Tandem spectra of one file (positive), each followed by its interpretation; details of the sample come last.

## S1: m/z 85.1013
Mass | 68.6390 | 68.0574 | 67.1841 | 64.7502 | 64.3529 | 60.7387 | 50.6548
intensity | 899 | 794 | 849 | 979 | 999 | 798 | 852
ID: Ion formula probably C6H13+. A better scan would help confirm this. Some main peaks are unassigned, so the spectrum may be mixed. The spectrum may be mixed. Eluted at 0.2 min. Collision energy 35.

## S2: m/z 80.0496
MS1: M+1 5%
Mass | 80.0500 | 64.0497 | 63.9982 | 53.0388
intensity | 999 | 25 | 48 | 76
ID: Ion formula probably C5H6N+. Eluted at 0.2 min. Collision energy 35.
Peak assignments: m/z 53.0388 C4H5+; m/z 80.0500 C5H6N+ precursor

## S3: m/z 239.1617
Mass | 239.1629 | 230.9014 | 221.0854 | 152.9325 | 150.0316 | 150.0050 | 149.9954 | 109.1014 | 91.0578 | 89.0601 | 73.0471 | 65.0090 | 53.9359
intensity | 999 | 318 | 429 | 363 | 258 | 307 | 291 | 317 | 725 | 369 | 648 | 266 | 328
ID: Likely siloxane background ion. A better scan would help confirm this. The spectrum may be mixed. Eluted at 0.2 min. Collision energy 35.

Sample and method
Organism: Vibrio cholerae
Acquired on: Thermo Fusion Orbitrap
Sample metadata: material: bacterial cells; strain: N16961 background; method: rp pos; genotype: wild type; sample source: Bacterial origin
Study: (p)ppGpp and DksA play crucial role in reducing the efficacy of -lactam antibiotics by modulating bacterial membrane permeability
